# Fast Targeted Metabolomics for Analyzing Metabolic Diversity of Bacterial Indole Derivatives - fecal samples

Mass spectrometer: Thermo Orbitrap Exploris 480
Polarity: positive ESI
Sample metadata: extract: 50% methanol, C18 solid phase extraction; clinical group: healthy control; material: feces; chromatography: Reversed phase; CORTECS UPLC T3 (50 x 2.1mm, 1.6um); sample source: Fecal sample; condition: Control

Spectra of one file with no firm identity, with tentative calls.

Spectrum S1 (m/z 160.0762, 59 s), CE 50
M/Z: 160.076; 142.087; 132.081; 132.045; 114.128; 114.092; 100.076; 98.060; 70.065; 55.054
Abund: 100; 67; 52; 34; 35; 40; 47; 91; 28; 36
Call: Ion C10H10NO+, likely [M+H]+ of C10H9NO; structure open.

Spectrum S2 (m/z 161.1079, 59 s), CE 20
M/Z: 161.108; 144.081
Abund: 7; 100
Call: Ion C10H13N2+, likely [M+H]+ of C10H12N2; structure open. This scan alone may not settle the call.
Possible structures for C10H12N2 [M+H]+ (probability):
0.47 Tryptamine, NCCc1c[nH]c2ccccc12
0.53 not listed
Peak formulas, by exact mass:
144.081 C10H10N+ (loss of NH3)
161.108 precursor

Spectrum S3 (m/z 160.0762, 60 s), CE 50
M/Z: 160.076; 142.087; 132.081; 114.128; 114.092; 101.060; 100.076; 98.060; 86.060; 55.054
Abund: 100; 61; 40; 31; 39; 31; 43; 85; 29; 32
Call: Ion C10H10NO+, likely [M+H]+ of C10H9NO; structure open.

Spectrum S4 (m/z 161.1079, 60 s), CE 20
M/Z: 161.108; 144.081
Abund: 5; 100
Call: Ion C10H13N2+, likely [M+H]+ of C10H12N2; structure open. This scan alone may not settle the call.
Possible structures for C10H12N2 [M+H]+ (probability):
0.47 Tryptamine, NCCc1c[nH]c2ccccc12
0.53 not listed
Peak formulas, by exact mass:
144.081 C10H10N+ (loss of NH3)
161.108 precursor

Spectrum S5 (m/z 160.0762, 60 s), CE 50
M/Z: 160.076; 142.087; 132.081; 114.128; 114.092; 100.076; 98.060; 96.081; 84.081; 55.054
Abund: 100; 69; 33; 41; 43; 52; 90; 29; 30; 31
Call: Ion C10H10NO+, likely [M+H]+ of C10H9NO; structure open.

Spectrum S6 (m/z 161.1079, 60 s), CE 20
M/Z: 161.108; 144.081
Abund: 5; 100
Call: [M+H]+ of C10H12N2; best candidate, uncertain: Tryptamine, NCCc1c[nH]c2ccccc12.
Possible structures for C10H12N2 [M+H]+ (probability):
0.52 Tryptamine, NCCc1c[nH]c2ccccc12
0.48 not listed
Peak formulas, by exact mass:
144.081 C10H10N+ (loss of NH3)
161.108 precursor

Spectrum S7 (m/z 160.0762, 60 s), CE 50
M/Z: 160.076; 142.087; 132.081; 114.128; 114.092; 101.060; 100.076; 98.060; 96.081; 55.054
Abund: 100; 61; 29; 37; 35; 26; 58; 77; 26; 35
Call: Ion C10H10NO+, likely [M+H]+ of C10H9NO; structure open.

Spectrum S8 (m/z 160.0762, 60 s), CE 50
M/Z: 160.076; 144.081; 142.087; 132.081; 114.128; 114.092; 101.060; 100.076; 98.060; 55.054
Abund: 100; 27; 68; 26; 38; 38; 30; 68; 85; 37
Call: Ion C10H10NO+, likely [M+H]+ of C10H9NO; structure open.

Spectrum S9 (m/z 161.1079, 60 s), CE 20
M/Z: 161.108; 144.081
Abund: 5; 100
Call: [M+H]+ of C10H12N2; best candidate, uncertain: Tryptamine, NCCc1c[nH]c2ccccc12.
Possible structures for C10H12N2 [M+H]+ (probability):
0.52 Tryptamine, NCCc1c[nH]c2ccccc12
0.48 not listed
Peak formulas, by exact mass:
144.081 C10H10N+ (loss of NH3)
161.108 precursor

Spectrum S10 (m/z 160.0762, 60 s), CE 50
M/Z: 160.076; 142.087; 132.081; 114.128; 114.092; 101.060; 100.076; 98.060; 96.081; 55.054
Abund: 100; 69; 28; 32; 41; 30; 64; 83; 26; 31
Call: Ion C10H10NO+, likely [M+H]+ of C10H9NO; structure open.

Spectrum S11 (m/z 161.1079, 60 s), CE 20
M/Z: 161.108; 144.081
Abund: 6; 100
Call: [M+H]+ of C10H12N2; best candidate, uncertain: Tryptamine, NCCc1c[nH]c2ccccc12.
Possible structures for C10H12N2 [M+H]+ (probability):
0.52 Tryptamine, NCCc1c[nH]c2ccccc12
0.48 not listed
Peak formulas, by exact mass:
144.081 C10H10N+ (loss of NH3)
161.108 precursor

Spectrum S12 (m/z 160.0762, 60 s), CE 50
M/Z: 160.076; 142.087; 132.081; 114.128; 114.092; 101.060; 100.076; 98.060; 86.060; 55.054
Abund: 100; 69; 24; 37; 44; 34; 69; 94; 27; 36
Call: Composition C10H10NO+; not identified further.

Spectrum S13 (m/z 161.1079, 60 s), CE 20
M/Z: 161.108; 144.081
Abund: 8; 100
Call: [M+H]+ of C10H12N2; best candidate, uncertain: Tryptamine, NCCc1c[nH]c2ccccc12.
Possible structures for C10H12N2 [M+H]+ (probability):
0.52 Tryptamine, NCCc1c[nH]c2ccccc12
0.48 not listed
Peak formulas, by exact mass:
144.081 C10H10N+ (loss of NH3)
161.108 precursor

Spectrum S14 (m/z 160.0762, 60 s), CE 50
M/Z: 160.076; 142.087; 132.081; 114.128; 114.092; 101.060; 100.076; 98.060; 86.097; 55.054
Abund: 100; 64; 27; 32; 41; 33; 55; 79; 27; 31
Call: Ion C10H10NO+, likely [M+H]+ of C10H9NO; structure open.

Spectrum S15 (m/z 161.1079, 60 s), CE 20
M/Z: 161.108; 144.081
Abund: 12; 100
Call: [M+H]+ of C10H12N2; best candidate, uncertain: Tryptamine, NCCc1c[nH]c2ccccc12.
Possible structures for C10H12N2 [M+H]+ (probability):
0.52 Tryptamine, NCCc1c[nH]c2ccccc12
0.48 not listed
Peak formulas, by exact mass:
144.081 C10H10N+ (loss of NH3)
161.108 precursor

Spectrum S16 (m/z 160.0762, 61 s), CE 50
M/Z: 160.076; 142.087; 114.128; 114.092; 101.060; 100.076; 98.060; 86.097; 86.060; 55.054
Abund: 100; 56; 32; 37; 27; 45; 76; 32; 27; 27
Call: Ion C10H10NO+, likely [M+H]+ of C10H9NO; structure open.

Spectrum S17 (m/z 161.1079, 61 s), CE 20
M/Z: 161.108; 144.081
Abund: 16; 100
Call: [M+H]+ of C10H12N2; best candidate, uncertain: Tryptamine, NCCc1c[nH]c2ccccc12. Class: Indoles and derivatives.
Possible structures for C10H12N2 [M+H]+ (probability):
0.69 Tryptamine, NCCc1c[nH]c2ccccc12
0.31 not listed
Peak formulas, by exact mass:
144.081 C10H10N+ (loss of NH3)
161.108 precursor

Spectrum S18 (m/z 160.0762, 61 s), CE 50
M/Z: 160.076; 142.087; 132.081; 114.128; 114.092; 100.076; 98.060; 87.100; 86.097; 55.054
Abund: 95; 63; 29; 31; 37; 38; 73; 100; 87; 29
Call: Ion C10H10NO+, likely [M+H]+ of C10H9NO; structure open.

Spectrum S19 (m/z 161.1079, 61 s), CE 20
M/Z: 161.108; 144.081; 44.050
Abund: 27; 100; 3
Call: [M+H]+ of C10H12N2; best candidate, uncertain: Tryptamine, NCCc1c[nH]c2ccccc12. Class: Indoles and derivatives.
Possible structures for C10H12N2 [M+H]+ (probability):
0.69 Tryptamine, NCCc1c[nH]c2ccccc12
0.31 not listed
Peak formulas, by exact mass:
144.081 C10H10N+ (loss of NH3)
161.108 precursor

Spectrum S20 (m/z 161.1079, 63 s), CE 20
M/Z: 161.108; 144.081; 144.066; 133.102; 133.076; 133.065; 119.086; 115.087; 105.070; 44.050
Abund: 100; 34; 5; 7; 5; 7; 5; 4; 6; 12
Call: Ion C10H13N2+, likely [M+H]+ of C10H12N2; structure open.
Peak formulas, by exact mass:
44.050 C2H6N+ (loss of C8H7N)
105.070 C8H9+ (loss of C2H4N2)
119.086 C9H11+ (loss of CH2N2)
133.076 C8H9N2+ (loss of C2H4)
144.081 C10H10N+ (loss of NH3)
161.108 precursor

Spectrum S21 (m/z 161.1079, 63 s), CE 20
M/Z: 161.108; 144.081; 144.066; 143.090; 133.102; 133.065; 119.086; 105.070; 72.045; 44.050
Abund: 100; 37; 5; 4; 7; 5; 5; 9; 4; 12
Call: Ion C10H13N2+, likely [M+H]+ of C10H12N2; structure open.
Peak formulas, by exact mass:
44.050 C2H6N+ (loss of C8H7N)
105.070 C8H9+ (loss of C2H4N2)
119.086 C9H11+ (loss of CH2N2)
144.081 C10H10N+ (loss of NH3)
161.108 precursor

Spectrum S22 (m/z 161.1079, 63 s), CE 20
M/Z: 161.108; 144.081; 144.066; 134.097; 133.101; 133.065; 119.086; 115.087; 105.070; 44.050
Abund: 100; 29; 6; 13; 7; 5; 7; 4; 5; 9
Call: Ion C10H13N2+, likely [M+H]+ of C10H12N2; structure open.
Peak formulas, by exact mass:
44.050 C2H6N+ (loss of C8H7N)
105.070 C8H9+ (loss of C2H4N2)
119.086 C9H11+ (loss of CH2N2)
134.097 C9H12N+ (loss of HCN)
144.081 C10H10N+ (loss of NH3)
161.108 precursor

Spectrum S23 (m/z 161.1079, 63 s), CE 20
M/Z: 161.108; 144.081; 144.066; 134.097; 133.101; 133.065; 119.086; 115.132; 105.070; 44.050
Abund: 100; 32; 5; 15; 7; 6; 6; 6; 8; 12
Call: Ion C10H13N2+, likely [M+H]+ of C10H12N2; structure open.
Peak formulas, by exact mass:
44.050 C2H6N+ (loss of C8H7N)
105.070 C8H9+ (loss of C2H4N2)
119.086 C9H11+ (loss of CH2N2)
134.097 C9H12N+ (loss of HCN)
144.081 C10H10N+ (loss of NH3)
161.108 precursor

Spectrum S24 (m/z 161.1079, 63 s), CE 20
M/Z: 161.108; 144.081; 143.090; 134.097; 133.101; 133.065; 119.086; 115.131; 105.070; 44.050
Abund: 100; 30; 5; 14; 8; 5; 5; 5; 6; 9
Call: Ion C10H13N2+, likely [M+H]+ of C10H12N2; structure open.
Peak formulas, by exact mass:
44.050 C2H6N+ (loss of C8H7N)
105.070 C8H9+ (loss of C2H4N2)
119.086 C9H11+ (loss of CH2N2)
134.097 C9H12N+ (loss of HCN)
144.081 C10H10N+ (loss of NH3)
161.108 precursor

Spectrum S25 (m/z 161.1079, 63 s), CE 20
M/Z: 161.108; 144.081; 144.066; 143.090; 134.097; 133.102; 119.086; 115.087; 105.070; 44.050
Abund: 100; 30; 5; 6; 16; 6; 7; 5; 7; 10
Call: Ion C10H13N2+, likely [M+H]+ of C10H12N2; structure open.
Peak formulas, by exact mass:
44.050 C2H6N+ (loss of C8H7N)
105.070 C8H9+ (loss of C2H4N2)
119.086 C9H11+ (loss of CH2N2)
134.097 C9H12N+ (loss of HCN)
144.081 C10H10N+ (loss of NH3)
161.108 precursor

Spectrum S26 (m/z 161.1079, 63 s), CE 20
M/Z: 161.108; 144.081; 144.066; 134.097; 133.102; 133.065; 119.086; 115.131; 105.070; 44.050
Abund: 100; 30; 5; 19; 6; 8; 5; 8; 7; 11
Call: Ion C10H13N2+, likely [M+H]+ of C10H12N2; structure open.
Peak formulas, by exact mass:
44.050 C2H6N+ (loss of C8H7N)
105.070 C8H9+ (loss of C2H4N2)
119.086 C9H11+ (loss of CH2N2)
134.097 C9H12N+ (loss of HCN)
144.081 C10H10N+ (loss of NH3)
161.108 precursor

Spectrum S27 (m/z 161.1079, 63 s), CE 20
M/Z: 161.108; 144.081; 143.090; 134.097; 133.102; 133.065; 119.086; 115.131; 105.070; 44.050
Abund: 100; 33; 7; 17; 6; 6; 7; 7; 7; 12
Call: Ion C10H13N2+, likely [M+H]+ of C10H12N2; structure open.
Peak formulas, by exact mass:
44.050 C2H6N+ (loss of C8H7N)
105.070 C8H9+ (loss of C2H4N2)
119.086 C9H11+ (loss of CH2N2)
134.097 C9H12N+ (loss of HCN)
144.081 C10H10N+ (loss of NH3)
161.108 precursor

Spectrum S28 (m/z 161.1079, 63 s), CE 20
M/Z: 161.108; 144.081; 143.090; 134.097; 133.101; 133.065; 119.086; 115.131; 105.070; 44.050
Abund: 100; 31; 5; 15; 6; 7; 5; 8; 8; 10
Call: Ion C10H13N2+, likely [M+H]+ of C10H12N2; structure open.
Peak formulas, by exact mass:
44.050 C2H6N+ (loss of C8H7N)
105.070 C8H9+ (loss of C2H4N2)
119.086 C9H11+ (loss of CH2N2)
134.097 C9H12N+ (loss of HCN)
144.081 C10H10N+ (loss of NH3)
161.108 precursor

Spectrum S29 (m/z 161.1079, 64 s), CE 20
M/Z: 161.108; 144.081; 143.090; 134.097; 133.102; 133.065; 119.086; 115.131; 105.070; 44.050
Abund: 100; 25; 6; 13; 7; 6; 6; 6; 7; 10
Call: Ion C10H13N2+, likely [M+H]+ of C10H12N2; structure open.
Peak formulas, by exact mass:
44.050 C2H6N+ (loss of C8H7N)
105.070 C8H9+ (loss of C2H4N2)
119.086 C9H11+ (loss of CH2N2)
134.097 C9H12N+ (loss of HCN)
144.081 C10H10N+ (loss of NH3)
161.108 precursor

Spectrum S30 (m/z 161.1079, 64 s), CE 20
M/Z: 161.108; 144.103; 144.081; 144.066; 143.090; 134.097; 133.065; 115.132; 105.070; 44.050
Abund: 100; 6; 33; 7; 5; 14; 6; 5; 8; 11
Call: Ion C10H13N2+, likely [M+H]+ of C10H12N2; structure open.
Possible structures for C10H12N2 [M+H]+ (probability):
0.38 3,4-dihydro-1H-isoquinolin-2-ylmethanimine, N=CN1CCc2ccccc2C1
0.04 Tryptamine, NCCc1c[nH]c2ccccc12
0.58 not listed
Peak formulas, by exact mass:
44.050 C2H6N+ (loss of C8H7N)
105.070 C8H9+ (loss of C2H4N2)
134.097 C9H12N+ (loss of HCN)
144.081 C10H10N+ (loss of NH3)
161.108 precursor
